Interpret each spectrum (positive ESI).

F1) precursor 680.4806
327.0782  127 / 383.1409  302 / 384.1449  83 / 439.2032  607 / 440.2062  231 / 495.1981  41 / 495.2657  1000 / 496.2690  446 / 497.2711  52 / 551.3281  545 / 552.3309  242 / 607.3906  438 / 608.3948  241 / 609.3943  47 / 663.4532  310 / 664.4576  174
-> [M+NH4]+ of C42H63O4P, probably Tris(2,4-di-tert-butylphenyl)phosphate, CC(C)(C)c1ccc(OP(=O)(Oc2ccc(C(C)(C)C)cc2C(C)(C)C)Oc2ccc(C(C)(C)C)cc2C(C)(C)C)c(C(C)(C)C)c1. Likely class: Organic phosphoric acids and derivatives. (p = 0.79). RT 6.2 min.
Assigned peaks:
  327.0782 = C18H16O4P+
  383.1409 = C22H24O4P+
  439.2032 = C26H32O4P+
  495.2657 = C30H40O4P+
  551.3281 = C34H48O4P+
  607.3906 = C38H56O4P+ loss of C4H11N
  663.4532 = C42H64O4P+ loss of NH3
Structure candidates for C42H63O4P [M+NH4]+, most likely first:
  Tris(2,4-di-tert-butylphenyl)phosphate, CC(C)(C)c1ccc(OP(=O)(Oc2ccc(C(C)(C)C)cc2C(C)(C)C)Oc2ccc(C(C)(C)C)cc2C(C)(C)C)c(C(C)(C)C)c1: 0.79
  other: 0.21

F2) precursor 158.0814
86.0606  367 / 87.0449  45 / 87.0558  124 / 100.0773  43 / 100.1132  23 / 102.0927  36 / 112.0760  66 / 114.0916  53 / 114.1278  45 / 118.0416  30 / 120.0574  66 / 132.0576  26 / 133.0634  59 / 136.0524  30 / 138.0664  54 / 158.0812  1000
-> Ion formula probably C7H12NO3+. (p = 0.51). RT 6.2 min.
Assigned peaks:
  86.0606 = C4H8NO+ loss of C3H4O2
  87.0449 = C4H7O2+ loss of C3H5NO
  112.0760 = C6H10NO+ loss of CH2O2
  114.0916 = C6H12NO+ loss of CO2
  158.0812 = C7H12NO3+ (precursor)

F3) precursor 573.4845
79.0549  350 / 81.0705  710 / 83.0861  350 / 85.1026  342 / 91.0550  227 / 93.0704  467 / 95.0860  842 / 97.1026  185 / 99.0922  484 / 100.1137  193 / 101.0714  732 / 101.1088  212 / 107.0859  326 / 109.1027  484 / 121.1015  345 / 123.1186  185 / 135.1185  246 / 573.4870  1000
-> Low-mass fragments fit 121.1015 C9H13+, 107.0859 C8H11+, 101.0714 C4H9N2O+, 99.0922 C5H11N2+, 95.0860 C7H11+, 93.0704 C7H9+, 91.0550 C7H7+, 83.0861 C6H11+, 81.0705 C6H9+, 79.0549 C6H7+. Candidate ion formulas, none certain: C32H65N2O6+ (59% of fragment height). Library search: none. RT 6.2 min.

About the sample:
Species: Zea mays
Mass spectrometer: Q-Exactive
Study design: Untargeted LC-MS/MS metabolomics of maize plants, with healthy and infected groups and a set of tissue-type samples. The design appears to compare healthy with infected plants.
Health: healthy
Method: Q-Exactive LC-MS/MS
Data set: 3D-Maize I
MassIVE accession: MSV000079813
